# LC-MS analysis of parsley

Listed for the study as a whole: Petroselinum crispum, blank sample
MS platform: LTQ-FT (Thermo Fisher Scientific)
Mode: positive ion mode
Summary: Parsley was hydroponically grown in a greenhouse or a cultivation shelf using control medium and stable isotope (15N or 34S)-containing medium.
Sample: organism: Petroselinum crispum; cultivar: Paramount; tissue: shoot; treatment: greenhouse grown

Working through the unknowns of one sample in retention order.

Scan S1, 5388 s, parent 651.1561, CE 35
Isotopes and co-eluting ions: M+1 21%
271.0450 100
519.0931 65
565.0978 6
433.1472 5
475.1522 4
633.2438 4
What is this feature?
Composition C29H31O17+; not identified further. A better scan would help confirm this.
Fragment ions: 565.0978: C28H21O13+ (CH10O4 lost); 519.0931: C27H19O11+; 271.0450: C11H11O8+

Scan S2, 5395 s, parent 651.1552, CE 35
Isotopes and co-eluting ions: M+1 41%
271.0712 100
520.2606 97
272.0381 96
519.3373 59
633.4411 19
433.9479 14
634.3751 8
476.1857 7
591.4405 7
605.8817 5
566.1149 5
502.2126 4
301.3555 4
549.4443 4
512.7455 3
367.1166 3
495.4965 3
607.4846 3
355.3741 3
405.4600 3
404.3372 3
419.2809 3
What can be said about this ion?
Composition C29H31O17+; not identified further. A better scan would help confirm this. Some main peaks are unassigned, so the spectrum may be mixed.

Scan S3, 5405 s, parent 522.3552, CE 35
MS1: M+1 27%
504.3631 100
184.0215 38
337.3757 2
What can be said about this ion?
Composition C26H53NO7P+; not identified further. A better scan would help confirm this. Some main peaks are unassigned, so the spectrum may be mixed.

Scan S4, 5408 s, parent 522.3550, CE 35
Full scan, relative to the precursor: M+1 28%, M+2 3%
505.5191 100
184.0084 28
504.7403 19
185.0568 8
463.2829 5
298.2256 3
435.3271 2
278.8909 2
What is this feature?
Composition C26H53NO7P+; not identified further. A better scan would help confirm this. Some main peaks are unassigned, so the spectrum may be mixed.

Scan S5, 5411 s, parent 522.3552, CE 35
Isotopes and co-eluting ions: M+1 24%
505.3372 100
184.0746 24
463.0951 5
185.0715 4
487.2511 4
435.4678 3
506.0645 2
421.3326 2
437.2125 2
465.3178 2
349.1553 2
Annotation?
Composition C26H53NO7P+; not identified further. A better scan would help confirm this. Some main peaks are unassigned, so the spectrum may be mixed.

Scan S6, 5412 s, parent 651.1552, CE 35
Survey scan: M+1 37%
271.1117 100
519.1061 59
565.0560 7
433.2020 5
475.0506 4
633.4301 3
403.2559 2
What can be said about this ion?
Composition C29H31O17+; not identified further. A better scan would help confirm this.
Fragment ions: 271.1117: C20H15O+

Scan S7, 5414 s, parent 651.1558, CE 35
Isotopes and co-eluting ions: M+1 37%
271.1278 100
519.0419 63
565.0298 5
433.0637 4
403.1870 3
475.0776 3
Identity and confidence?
Composition C29H31O17+; not identified further. A better scan would help confirm this. Some main peaks are unassigned, so the spectrum may be mixed.

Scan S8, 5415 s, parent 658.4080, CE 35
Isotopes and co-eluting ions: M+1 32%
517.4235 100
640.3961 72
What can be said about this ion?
Neutral losses: H2O to 640.3961. Ranked ion formulas (unconfirmed): C39H57NNaO6+, score 0.46.
